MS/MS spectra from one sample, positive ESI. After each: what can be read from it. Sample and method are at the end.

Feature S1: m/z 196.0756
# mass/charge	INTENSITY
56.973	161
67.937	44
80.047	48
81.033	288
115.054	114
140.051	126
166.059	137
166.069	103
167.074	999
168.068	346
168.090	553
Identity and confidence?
Ion C13H10NO+, likely [M+H]+ of C13H9NO; structure open. Observed at 6.7 min.

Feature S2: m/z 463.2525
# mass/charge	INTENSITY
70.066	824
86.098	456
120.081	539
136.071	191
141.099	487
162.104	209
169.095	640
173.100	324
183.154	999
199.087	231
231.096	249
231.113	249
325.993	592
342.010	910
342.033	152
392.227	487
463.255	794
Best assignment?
By mass alone: 120.081 C8H10N+, 86.098 C5H12N+, 70.066 C4H8N+. No confident formula. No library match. Observed at 6.7 min.

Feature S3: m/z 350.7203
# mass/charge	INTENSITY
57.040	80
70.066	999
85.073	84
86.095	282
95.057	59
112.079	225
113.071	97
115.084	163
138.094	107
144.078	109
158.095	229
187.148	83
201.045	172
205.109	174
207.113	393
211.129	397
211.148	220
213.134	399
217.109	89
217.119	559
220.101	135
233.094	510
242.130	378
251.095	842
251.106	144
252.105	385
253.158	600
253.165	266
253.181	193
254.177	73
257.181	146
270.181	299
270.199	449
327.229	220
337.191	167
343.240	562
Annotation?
By mass alone: 113.071 C5H9N2O+, 70.066 C4H8N+. No confident formula. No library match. Observed at 6.7 min.

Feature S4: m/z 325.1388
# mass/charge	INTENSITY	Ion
69.035	38
71.053	37
81.034	40
91.056	52
118.066	67	C8H8N+
145.075	145
147.091	141	C9H11N2+ (loss of C6H10O6)
163.084	31
173.071	127	C10H9N2O+ (loss of C5H12O5)
175.090	82
191.081	999	C10H11N2O2+ (loss of C5H10O4)
233.097	44
247.127	28
289.123	37
297.012	23
307.125	219
What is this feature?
Likely Quinoxalinedione + 2Methyl +, Cc1cc2[nH]c(=O)c(=O)n(CC(O)C(O)C(O)CO)c2cc1C (C15H20N2O6, [M+H]+). Likely class: Diazanaphthalenes. Confidence 0.76. Observed at 6.7 min.
Chance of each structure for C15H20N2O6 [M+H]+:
Quinoxalinedione + 2Methyl +, Cc1cc2[nH]c(=O)c(=O)n(CC(O)C(O)C(O)CO)c2cc1C 0.76
Cc1cc2[nH]c(=O)c(=O)[nH]c2c(CC(O)C(O)C(O)CO)c1C 0.05
not listed 0.19

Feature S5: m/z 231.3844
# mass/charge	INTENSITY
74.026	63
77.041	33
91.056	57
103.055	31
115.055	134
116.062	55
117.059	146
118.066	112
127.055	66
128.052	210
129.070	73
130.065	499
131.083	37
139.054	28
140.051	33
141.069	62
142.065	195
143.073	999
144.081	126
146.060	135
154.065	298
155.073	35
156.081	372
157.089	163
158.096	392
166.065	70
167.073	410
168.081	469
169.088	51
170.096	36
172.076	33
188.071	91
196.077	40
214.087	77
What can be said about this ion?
No confident formula. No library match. Observed at 6.8 min.

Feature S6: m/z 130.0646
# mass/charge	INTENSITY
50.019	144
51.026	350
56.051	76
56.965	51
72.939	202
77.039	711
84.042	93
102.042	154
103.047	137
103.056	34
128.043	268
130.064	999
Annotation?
Best ion formula, uncertain: C9H8N+. Possibly formed in the source. Observed at 6.7 min.

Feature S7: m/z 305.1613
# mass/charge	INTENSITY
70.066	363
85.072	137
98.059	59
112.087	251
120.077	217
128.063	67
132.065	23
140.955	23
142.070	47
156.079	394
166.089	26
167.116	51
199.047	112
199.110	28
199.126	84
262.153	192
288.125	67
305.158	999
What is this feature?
By mass alone: 132.065 C5H10NO3+, 70.066 C4H8N+. No confident formula. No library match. Observed at 6.7 min.

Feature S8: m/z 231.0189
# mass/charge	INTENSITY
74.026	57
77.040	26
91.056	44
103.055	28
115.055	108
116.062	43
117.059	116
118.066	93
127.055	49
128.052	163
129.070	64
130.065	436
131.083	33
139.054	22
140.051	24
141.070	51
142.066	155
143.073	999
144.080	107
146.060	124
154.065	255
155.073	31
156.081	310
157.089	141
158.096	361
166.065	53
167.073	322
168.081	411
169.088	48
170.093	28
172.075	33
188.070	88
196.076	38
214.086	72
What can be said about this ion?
No confident formula. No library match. Observed at 6.8 min.

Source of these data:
Source given for the study: vinegar
Instrument: Agilent 5977B,  TripleTOF5600
Material: commercial vinegar
Data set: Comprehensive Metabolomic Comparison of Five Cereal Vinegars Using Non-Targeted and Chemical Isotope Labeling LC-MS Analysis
Tags: GC-MS, LC-MS
Repository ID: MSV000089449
